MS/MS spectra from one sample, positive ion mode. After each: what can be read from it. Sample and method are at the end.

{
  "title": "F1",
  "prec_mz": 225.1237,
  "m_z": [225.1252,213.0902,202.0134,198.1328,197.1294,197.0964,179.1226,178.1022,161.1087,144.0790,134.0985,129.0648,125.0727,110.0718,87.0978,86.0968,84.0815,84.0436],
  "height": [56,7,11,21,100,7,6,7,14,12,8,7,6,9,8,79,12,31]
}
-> Composition C11H17N2O3+; not identified further. Class: Carboxylic acids and derivatives. Confidence 0.97. Retention 58 s.
Possible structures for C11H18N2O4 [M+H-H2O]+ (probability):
PyroglutamylIsoleucine, CCC(C)C(NC(=O)C1CCC(=O)N1)C(=O)O 30%
Pyroglutamylleucine, CC(C)CC(NC(=O)C1CCC(=O)N1)C(=O)O 17%
not listed 53%
Peak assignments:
84.0436: C4H6NO+ (C7H11NO2 lost)
84.0815: C5H10N+ (C6H7NO3 lost)
86.0968: C5H12N+ (C6H5NO3 lost)
129.0648: C5H9N2O2+ (C6H8O lost)
161.1087: C10H13N2+ (CH2O2 + H2O lost)
197.1294: C10H17N2O2+ (CO lost)
225.1252: C11H17N2O3+ (precursor)

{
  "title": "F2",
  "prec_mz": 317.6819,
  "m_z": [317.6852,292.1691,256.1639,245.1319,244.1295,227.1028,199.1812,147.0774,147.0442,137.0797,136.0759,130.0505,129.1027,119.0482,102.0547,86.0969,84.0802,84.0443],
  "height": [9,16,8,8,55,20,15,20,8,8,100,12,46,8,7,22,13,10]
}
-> By mass alone: 102.0547 C4H8NO2+, 86.0969 C5H12N+, 84.0802 C5H10N+, 84.0443 C4H6NO+. No confident formula. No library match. Retention 65 s.

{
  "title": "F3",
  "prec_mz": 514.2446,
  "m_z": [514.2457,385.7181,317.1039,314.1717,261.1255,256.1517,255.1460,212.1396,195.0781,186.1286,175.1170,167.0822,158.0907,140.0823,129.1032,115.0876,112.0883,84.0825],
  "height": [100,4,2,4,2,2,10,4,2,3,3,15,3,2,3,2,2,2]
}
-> Ion C21H36N7O6S+, likely [M+H]+ of C21H35N7O6S; structure open. A better scan would help confirm this. Confidence 0.74. Retention 85 s.
Peak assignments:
115.0876: C5H11N2O+
129.1032: C6H13N2O+
140.0823: C6H10N3O+
167.0822: C8H11N2O2+
186.1286: C13H16N+
212.1396: C10H18N3O2+
255.1460: C11H19N4O3+
514.2457: C21H36N7O6S+ (precursor)

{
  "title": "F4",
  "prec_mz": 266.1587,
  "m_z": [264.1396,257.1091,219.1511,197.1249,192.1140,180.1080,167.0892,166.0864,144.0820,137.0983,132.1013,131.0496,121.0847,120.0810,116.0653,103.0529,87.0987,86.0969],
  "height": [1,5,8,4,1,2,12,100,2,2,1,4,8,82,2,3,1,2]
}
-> Tentative composition C14H21N2O3+. The selected precursor is its M+1 isotope peak. Confidence 0.64. Retention 86 s.

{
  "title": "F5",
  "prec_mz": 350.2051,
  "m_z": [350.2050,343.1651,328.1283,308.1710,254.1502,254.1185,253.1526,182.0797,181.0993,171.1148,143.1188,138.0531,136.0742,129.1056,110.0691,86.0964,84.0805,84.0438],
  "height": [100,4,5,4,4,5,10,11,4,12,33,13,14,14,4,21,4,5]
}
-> Tentative composition C16H29N3NaO4+. This ion alone may not settle the call. Confidence 0.76. Retention 98 s.
Peak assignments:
84.0438: C4H6NO+
84.0805: C5H10N+
86.0964: C5H12N+
110.0691: C3H9N3Na+
136.0742: C6H11NNaO+
138.0531: C5H9NNaO2+
143.1188: C7H15N2O+
182.0797: C7H13NNaO3+ (C9H16N2O lost)
253.1526: C11H22N2NaO3+ (C5H7NO lost)
350.2050: C16H29N3NaO4+ (precursor)

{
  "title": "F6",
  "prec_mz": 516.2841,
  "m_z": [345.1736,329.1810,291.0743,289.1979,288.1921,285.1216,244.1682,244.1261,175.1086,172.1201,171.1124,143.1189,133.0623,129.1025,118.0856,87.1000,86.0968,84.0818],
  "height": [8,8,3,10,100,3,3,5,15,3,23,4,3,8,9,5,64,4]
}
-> By mass alone: 118.0856 C5H12NO2+, 86.0968 C5H12N+. No confident formula. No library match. Retention 102 s.

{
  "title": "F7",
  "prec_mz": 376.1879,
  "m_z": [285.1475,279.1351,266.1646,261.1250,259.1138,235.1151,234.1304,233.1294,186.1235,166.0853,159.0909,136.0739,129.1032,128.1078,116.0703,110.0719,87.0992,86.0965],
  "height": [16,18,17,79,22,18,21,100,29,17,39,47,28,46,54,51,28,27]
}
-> Tentative composition C19H26N3O5+. A better scan would help confirm this. Confidence 0.55. Retention 104 s.
Possible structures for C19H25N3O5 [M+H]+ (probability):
Pro-Tyr-Pro, O=C(NC(Cc1ccc(O)cc1)C(=O)N1CCCC1C(=O)O)C1CCCN1 13%
Tyr-Pro-Pro, NC(Cc1ccc(O)cc1)C(=O)N1CCCC1C(=O)N1CCCC1C(=O)O 4%
not listed 83%
Peak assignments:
86.0965: C5H12N+
110.0719: C5H8N3+
116.0703: C5H10NO2+
128.1078: C7H14NO+
129.1032: C6H13N2O+
159.0909: C10H11N2+
166.0853: C9H12NO2+
186.1235: C8H16N3O2+ (C11H10O3 lost)
233.1294: C13H17N2O2+ (C6H9NO3 lost)
261.1250: C14H17N2O3+ (C5H9NO2 lost)
266.1646: C17H20N3+ (C2H6O5 lost)
279.1351: C14H19N2O4+ (C5H7NO lost)

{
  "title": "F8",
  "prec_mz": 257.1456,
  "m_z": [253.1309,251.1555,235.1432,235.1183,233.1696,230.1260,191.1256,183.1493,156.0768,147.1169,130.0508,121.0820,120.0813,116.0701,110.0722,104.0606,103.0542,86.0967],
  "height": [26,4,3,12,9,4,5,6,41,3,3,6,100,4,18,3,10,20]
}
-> By mass alone: 86.0967 C5H12N+. No confident formula. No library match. Retention 115 s.

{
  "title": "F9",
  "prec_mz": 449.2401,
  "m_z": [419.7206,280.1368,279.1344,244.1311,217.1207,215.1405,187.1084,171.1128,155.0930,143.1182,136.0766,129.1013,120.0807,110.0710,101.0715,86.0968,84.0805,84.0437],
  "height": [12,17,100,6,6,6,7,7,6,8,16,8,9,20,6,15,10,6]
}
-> Ion C22H33N4O6+, likely [M+H]+ of C22H32N4O6; structure open. Confidence 0.77. Retention 132 s.
Peak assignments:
84.0437: C4H6NO+
84.0805: C5H10N+
86.0968: C5H12N+
101.0715: C4H9N2O+
110.0710: C5H8N3+
120.0807: C8H10N+
129.1013: C6H13N2O+
136.0766: C8H10NO+
143.1182: C7H15N2O+
155.0930: C6H11N4O+
171.1128: C8H15N2O2+
187.1084: C8H15N2O3+
215.1405: C10H19N2O3+
279.1344: C14H19N2O4+ (C8H14N2O2 lost)

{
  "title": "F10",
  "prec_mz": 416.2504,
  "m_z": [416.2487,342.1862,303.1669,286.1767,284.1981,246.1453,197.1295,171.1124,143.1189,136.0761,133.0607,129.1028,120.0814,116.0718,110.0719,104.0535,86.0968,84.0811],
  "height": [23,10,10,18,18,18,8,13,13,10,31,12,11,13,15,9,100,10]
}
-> Tentative composition C18H34N5O6+. Confidence 0.61. Retention 134 s.
Peak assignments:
84.0811: C5H10N+
86.0968: C5H12N+
110.0719: C5H8N3+
116.0718: C5H10NO2+
120.0814: C8H10N+
129.1028: C6H13N2O+
133.0607: C4H9N2O3+
136.0761: C8H10NO+
143.1189: C7H15N2O+
171.1124: C8H15N2O2+
197.1295: C10H17N2O2+
246.1453: C10H20N3O4+ (C8H14N2O2 lost)
284.1981: C14H26N3O3+ (C4H8N2O3 lost)
286.1767: C13H24N3O4+ (C5H10N2O2 lost)
303.1669: C12H23N4O5+ (C6H11NO lost)
416.2487: C18H34N5O6+ (precursor)

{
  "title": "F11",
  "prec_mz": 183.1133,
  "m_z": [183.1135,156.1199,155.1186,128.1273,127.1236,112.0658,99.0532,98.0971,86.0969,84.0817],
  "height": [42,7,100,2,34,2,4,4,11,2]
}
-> Ion C9H15N2O2+, likely [M+H]+ of C9H14N2O2; structure open. Confidence 0.77. Retention 134 s.
Possible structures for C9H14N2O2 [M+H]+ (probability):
Cyclo(dehydroala-Leu), C=C1NC(=O)C(CC(C)C)NC1=O 25%
Brevibactin B, CC=C1NC(=O)C(C(C)C)NC1=O 4%
not listed 71%
Peak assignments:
86.0969: C5H12N+ (C4H3NO2 lost)
127.1236: C7H15N2+ (C2O2 lost)
155.1186: C8H15N2O+ (CO lost)
183.1135: C9H15N2O2+ (precursor)

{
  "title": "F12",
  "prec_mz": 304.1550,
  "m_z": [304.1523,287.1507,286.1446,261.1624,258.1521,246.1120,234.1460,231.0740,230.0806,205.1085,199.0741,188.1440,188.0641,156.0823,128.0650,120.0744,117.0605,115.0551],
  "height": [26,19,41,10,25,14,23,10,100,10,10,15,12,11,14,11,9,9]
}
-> Ion C17H22NO4+, likely [M+H]+ of C17H21NO4; structure open. Confidence 0.76. Retention 182 s.
Possible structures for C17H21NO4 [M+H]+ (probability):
COc1ccc(-c2cc(C3(O)CCOC(C)(C)C3)on2)cc1 8%
Hydromorphinol, CN1CCC23c4c5ccc(O)c4OC2C(O)CCC3(O)C1C5 5%
not listed 87%
Peak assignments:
115.0551: C9H7+ (C8H15NO4 lost)
188.1440: C13H18N+ (C4H4O4 lost)
199.0741: C13H11O2+ (C4H11NO2 lost)
230.0806: C13H12NO3+ (C4H10O lost)
246.1120: C14H16NO3+ (C3H6O lost)
286.1446: C17H20NO3+ (H2O lost)
304.1523: C17H22NO4+ (precursor)

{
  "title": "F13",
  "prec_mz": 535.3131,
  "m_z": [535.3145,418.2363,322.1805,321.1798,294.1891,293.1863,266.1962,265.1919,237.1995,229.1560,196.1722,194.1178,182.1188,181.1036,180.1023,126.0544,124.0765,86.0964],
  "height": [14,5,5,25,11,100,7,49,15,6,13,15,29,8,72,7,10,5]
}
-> By mass alone: 124.0765 C7H10NO+, 86.0964 C5H12N+. No confident formula. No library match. Retention 187 s.

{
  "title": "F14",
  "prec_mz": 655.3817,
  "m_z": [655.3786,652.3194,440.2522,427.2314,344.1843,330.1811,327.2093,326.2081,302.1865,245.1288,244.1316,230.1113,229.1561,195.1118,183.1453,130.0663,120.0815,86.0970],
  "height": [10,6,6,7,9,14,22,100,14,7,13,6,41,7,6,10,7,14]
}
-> By mass alone: 130.0663 C9H8N+, 120.0815 C8H10N+, 86.0970 C5H12N+. No confident formula. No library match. Retention 189 s.

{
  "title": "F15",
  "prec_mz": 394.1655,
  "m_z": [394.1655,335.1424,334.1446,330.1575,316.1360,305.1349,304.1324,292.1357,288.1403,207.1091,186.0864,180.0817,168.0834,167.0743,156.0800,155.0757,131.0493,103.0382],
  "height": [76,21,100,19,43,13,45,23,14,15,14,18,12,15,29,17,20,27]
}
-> Tentative composition C23H24NO5+. Confidence 0.68. Retention 189 s.
Peak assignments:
103.0382: C4H7O3+
131.0493: C9H7O+
156.0800: C11H10N+
167.0743: C12H9N+•
180.0817: C13H10N+
288.1403: C20H18NO+ (C3H6O4 lost)
292.1357: C19H18NO2+ (C4H6O3 lost)
304.1324: C20H18NO2+ (C3H6O3 lost)
316.1360: C21H18NO2+ (C2H6O3 lost)
334.1446: C21H20NO3+ (C2H4O2 lost)
394.1655: C23H24NO5+ (precursor)

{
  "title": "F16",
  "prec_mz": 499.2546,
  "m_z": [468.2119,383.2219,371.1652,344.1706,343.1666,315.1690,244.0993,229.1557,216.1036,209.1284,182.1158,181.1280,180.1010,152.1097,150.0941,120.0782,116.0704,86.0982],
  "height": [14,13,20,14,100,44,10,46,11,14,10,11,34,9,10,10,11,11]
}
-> Losses from the precursor: CH5N to 468.2119. By mass alone: 116.0704 C5H10NO2+. No confident formula. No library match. Retention 192 s.

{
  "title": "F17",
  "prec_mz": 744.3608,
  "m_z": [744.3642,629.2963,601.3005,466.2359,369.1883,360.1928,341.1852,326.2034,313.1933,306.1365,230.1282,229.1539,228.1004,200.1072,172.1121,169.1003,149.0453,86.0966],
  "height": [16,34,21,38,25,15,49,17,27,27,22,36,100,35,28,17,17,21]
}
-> By mass alone: 172.1121 C12H14N+, 86.0966 C5H12N+. No confident formula. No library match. Retention 195 s.

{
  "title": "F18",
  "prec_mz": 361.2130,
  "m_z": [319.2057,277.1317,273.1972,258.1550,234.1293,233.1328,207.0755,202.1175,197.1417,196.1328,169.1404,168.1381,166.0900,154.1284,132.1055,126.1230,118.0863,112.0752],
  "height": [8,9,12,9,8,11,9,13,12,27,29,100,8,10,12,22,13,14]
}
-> Ion C20H29N2O4+, likely [M+H]+ of C20H28N2O4; structure open. Confidence 0.83. Retention 197 s.
Peak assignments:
112.0752: C6H10NO+
118.0863: C5H12NO2+
168.1381: C10H18NO+ (C10H11NO3 lost)
196.1328: C11H18NO2+ (C9H11NO2 lost)
207.0755: C10H11N2O3+ (C10H18O lost)
233.1328: C18H17+ (C2H12N2O4 lost)
234.1293: C17H16N+ (C3H13NO4 lost)
273.1972: C17H25N2O+ (C3H4O3 lost)

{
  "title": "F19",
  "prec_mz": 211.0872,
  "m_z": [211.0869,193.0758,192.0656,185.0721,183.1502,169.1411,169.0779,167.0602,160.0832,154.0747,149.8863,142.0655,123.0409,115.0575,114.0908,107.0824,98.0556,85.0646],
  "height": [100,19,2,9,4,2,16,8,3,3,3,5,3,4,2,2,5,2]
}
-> Likely 1-acetyl beta carboline, CC(=O)c1nccc2c1[nH]c1ccccc12 or a close isomer (C13H10N2O, [M+H]+). Retention 198 s.

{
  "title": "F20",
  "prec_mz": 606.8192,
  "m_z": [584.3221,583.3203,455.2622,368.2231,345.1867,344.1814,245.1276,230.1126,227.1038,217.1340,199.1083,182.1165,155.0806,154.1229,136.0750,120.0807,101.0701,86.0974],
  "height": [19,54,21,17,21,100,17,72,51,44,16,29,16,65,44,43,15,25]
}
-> By mass alone: 120.0807 C8H10N+, 101.0701 C4H9N2O+, 86.0974 C5H12N+. No confident formula. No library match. Retention 201 s.

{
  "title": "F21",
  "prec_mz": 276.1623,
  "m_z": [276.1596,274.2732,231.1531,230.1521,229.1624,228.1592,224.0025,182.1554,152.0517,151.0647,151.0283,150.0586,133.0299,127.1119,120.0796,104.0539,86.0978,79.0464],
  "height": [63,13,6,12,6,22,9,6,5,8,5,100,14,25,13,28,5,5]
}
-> Losses from the precursor: CH4S to 228.1592. Formula candidates: C13H26NO3S+ (47% of fragment height). Top candidate: [M+H]+ of C13H25NO3S. Under C13H26NO3S+: fragments: 228.1592 C12H22NO3+, 182.1554 C11H20NO+, 150.0586 C5H12NO2S+, 127.1119 C8H15O+, 104.0539 C4H10NS+, 86.0978 C5H12N+. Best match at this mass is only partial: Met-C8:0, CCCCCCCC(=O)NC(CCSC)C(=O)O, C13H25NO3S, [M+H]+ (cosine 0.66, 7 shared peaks). Retention 205 s.

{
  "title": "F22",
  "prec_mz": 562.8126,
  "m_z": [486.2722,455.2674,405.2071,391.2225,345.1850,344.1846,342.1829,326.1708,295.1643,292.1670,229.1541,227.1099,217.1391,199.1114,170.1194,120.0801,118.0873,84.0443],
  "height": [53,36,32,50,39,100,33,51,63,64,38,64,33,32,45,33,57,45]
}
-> By mass alone: 118.0873 C5H12NO2+, 84.0443 C4H6NO+. No confident formula. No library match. Retention 209 s.

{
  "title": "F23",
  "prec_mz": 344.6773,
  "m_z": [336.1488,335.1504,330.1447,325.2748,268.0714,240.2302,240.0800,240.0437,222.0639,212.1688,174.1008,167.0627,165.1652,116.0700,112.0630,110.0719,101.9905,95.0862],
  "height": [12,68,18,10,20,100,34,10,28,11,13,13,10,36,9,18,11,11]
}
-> By mass alone: 116.0700 C5H10NO2+, 95.0862 C7H11+. No confident formula. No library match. Retention 209 s.

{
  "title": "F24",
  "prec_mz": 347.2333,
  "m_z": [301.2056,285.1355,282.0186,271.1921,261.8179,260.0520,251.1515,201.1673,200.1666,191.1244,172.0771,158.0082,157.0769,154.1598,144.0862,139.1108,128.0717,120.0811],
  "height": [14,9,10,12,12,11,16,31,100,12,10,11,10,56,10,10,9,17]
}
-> Ion C20H31N2O3+, likely [M+H]+ of C20H30N2O3; structure open. Some main peaks are unassigned, so the spectrum may be mixed. Retention 215 s.

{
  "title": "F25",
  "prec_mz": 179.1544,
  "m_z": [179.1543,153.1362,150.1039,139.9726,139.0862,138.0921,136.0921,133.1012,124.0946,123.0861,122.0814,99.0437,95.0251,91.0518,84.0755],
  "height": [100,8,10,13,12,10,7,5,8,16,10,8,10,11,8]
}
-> Tentative composition C11H19N2+. This spectrum alone may not be enough to confirm it. Retention 216 s.

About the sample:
Source given for the study: Homo sapiens
Mass spectrometer: maXis
Material: culture supernatant
Setting: anaerobic
Extract: SPE, 100% methanol elution
Method: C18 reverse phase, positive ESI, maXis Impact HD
Medium: tryptic soy broth
Dataset: HMP cultures full set
